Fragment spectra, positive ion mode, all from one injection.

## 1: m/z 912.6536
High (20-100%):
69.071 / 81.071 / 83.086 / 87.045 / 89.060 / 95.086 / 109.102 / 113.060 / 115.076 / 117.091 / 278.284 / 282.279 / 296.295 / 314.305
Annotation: Fragments with one fitting formula: 89.060 C4H9O2+, 87.045 C4H7O2+, 83.086 C6H11+, 81.071 C6H9+, 69.071 C5H9+. Possible markers: 89.060 (polyethylene glycol unit). No formula scored well. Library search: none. Retention time: 58.3 min.

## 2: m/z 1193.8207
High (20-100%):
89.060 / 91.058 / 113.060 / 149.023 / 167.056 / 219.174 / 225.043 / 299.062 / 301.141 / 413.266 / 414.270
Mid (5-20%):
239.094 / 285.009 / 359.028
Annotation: Fragments with one fitting formula: 89.060 C4H9O2+. Possible markers: 89.060 (polyethylene glycol unit). No formula scored well. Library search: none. Retention time: 58.3 min.

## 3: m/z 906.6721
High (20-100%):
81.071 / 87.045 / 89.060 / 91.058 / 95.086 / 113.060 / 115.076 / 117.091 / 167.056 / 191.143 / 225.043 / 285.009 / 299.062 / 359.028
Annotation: Fragments with one fitting formula: 89.060 C4H9O2+, 87.045 C4H7O2+, 81.071 C6H9+. Possible markers: 89.060 (polyethylene glycol unit). No formula scored well. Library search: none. Retention time: 58.3 min.

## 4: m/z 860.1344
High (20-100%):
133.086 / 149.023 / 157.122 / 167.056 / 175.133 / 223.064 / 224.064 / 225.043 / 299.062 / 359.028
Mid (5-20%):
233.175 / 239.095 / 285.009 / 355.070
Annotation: Reads as siloxane background ion. Retention time: 58.3 min.

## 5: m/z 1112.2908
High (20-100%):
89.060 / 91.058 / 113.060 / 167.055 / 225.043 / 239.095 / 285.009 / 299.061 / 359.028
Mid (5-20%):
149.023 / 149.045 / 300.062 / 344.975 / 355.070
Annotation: Reads as siloxane background ion. Retention time: 58.5 min.

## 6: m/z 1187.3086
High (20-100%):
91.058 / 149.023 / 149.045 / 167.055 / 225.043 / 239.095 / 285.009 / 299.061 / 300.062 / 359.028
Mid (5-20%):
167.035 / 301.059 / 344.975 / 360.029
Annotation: Reads as siloxane background ion. Retention time: 58.5 min.

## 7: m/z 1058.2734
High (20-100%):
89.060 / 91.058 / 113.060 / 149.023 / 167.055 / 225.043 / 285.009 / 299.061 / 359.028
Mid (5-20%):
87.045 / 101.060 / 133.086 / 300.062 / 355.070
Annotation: Reads as siloxane background ion. Retention time: 58.5 min.

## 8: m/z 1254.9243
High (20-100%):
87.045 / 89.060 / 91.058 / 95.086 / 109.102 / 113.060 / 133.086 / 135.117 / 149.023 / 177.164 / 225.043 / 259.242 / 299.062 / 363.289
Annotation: Fragments with one fitting formula: 89.060 C4H9O2+, 87.045 C4H7O2+. Possible markers: 89.060 (polyethylene glycol unit). No formula scored well. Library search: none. Retention time: 58.5 min.

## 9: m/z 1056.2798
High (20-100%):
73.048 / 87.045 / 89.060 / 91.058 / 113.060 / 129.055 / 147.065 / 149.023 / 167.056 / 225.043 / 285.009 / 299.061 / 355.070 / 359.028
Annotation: Fragments with one fitting formula: 89.060 C4H9O2+, 87.045 C4H7O2+. Possible markers: 89.060 (polyethylene glycol unit). No formula scored well. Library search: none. Retention time: 58.5 min.

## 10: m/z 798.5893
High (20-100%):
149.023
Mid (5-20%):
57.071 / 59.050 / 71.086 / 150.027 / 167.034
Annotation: Fragments with one fitting formula: 71.086 C5H11+, 59.050 C3H7O+, 57.071 C4H9+. No formula scored well. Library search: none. Retention time: 58.6 min.

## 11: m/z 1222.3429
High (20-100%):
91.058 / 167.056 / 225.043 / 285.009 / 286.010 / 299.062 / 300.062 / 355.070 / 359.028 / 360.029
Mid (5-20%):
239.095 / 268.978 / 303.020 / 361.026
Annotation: Reads as siloxane background ion. Retention time: 58.9 min.

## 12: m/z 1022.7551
High (20-100%):
81.071 [C6H9+] / 87.045 [C4H7O2+] / 89.060 [C4H9O2+] / 91.058 / 95.086 [C7H11+] / 113.060 [C6H9O2+] / 115.076 [C6H11O2+] / 117.091 [C6H13O2+] / 133.086 / 149.023 / 167.056 [C5H11O6+] / 225.043 / 299.062 / 359.028
Annotation: Tentative composition C51H108NO18+. The call may need more than this one scan. Retention time: 59.0 min.

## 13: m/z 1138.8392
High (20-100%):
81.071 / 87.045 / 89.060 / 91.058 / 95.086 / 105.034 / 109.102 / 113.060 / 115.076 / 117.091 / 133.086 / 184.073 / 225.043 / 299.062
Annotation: Fragments with one fitting formula: 89.060 C4H9O2+, 87.045 C4H7O2+, 81.071 C6H9+. Possible markers: 89.060 (polyethylene glycol unit). No formula scored well. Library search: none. Retention time: 59.1 min.

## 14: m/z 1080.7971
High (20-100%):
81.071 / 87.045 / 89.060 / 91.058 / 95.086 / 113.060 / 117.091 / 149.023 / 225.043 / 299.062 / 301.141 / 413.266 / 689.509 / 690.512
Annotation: Fragments with one fitting formula: 89.060 C4H9O2+, 87.045 C4H7O2+, 81.071 C6H9+. Possible markers: 89.060 (polyethylene glycol unit). No formula scored well. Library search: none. Retention time: 59.1 min.

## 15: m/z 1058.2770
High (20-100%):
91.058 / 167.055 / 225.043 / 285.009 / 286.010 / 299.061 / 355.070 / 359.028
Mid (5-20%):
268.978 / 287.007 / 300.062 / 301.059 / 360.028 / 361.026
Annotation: Reads as siloxane background ion. Retention time: 59.1 min.

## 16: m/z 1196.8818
High (20-100%):
87.045 [C4H7O2+] / 89.060 [C4H9O2+] / 91.058 / 113.060 [C6H9O2+] / 117.091 [C6H13O2+] / 133.086 / 167.056 [C5H11O6+] / 219.174 [C15H23O+] / 225.043 / 299.062 / 301.141 / 413.266 [C26H37O4+] / 414.269 / 563.227
Annotation: Tentative composition C60H126NO21+. The call may need more than this one scan. Retention time: 59.2 min.

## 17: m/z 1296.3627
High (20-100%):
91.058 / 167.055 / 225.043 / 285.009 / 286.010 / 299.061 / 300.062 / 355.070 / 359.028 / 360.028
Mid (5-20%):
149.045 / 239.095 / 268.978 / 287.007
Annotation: Reads as siloxane background ion. Retention time: 59.7 min.

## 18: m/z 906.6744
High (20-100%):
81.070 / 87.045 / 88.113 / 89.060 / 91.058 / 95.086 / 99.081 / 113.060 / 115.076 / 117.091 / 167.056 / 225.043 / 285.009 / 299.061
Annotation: Fragments with one fitting formula: 89.060 C4H9O2+, 88.113 C5H14N+, 87.045 C4H7O2+, 81.070 C6H9+. Possible markers: 89.060 (polyethylene glycol unit). No formula scored well. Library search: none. Retention time: 59.9 min.

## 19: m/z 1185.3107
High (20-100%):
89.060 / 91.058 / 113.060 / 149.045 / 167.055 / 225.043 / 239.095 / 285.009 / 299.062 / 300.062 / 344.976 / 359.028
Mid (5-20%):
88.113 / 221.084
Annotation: Reads as siloxane background ion. Retention time: 60.0 min.

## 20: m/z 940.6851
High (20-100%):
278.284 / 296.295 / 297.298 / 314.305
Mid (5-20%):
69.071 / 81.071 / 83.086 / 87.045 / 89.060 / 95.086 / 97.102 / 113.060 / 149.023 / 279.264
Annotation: Fragments with one fitting formula: 97.102 C7H13+, 89.060 C4H9O2+, 87.045 C4H7O2+, 83.086 C6H11+, 81.071 C6H9+, 69.071 C5H9+. Possible markers: 89.060 (polyethylene glycol unit). No formula scored well. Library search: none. Retention time: 60.2 min.

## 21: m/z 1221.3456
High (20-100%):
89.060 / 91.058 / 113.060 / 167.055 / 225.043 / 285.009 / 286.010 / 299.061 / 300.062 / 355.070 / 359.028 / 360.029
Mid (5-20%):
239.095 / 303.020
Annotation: Reads as siloxane background ion. Retention time: 60.4 min.

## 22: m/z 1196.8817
High (20-100%):
87.045 [C4H7O2+] / 89.060 [C4H9O2+] / 91.058 / 113.060 [C6H9O2+] / 115.076 [C6H11O2+] / 117.091 [C6H13O2+] / 133.086 / 167.055 [C5H11O6+] / 219.174 [C15H23O+] / 225.043 / 299.062 / 301.141 / 413.266 [C26H37O4+] / 414.269
Annotation: Tentative composition C60H126NO21+. The call may need more than this one scan. Retention time: 60.5 min.

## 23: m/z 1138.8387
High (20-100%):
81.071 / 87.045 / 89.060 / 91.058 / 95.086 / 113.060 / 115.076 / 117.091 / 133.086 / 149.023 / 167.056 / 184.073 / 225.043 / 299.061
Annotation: Fragments with one fitting formula: 89.060 C4H9O2+, 87.045 C4H7O2+, 81.071 C6H9+. Possible markers: 89.060 (polyethylene glycol unit). No formula scored well. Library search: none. Retention time: 60.5 min.

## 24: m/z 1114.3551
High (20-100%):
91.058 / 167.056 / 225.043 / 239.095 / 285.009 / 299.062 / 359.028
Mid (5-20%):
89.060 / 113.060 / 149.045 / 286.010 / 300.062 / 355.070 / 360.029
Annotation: Reads as siloxane background ion. Retention time: 60.5 min.

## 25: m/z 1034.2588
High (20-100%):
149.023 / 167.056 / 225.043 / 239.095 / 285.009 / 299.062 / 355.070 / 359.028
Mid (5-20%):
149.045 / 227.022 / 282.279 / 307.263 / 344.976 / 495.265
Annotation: Reads as siloxane background ion. Retention time: 60.5 min.

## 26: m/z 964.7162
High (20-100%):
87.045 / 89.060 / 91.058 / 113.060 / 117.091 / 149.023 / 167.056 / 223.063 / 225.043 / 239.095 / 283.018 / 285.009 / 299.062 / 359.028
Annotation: Fragments with one fitting formula: 89.060 C4H9O2+, 87.045 C4H7O2+. Possible markers: 89.060 (polyethylene glycol unit). No formula scored well. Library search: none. Retention time: 60.6 min.

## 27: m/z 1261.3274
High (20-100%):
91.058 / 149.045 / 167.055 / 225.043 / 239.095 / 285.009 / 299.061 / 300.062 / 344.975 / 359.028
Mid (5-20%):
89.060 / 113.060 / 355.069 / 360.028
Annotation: Reads as siloxane background ion. Retention time: 60.6 min.

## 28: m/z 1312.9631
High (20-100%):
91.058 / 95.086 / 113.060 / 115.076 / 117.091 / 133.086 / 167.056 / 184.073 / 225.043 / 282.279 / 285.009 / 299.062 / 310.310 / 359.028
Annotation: No formula scored well. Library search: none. Retention time: 60.7 min.

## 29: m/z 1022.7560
High (20-100%):
81.070 [C6H9+] / 87.045 [C4H7O2+] / 89.060 [C4H9O2+] / 91.058 / 95.086 [C7H11+] / 99.081 [C6H11O+] / 113.060 [C6H9O2+] / 115.076 [C6H11O2+] / 117.091 [C6H13O2+] / 133.086 / 149.023 / 167.056 [C5H11O6+] / 225.043 / 299.061
Annotation: Tentative composition C51H108NO18+. The call may need more than this one scan. Retention time: 60.7 min.

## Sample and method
Sample origin: Theonella swinhoei
MS platform: Q Exactive
Strain: yellow chemotype
Title: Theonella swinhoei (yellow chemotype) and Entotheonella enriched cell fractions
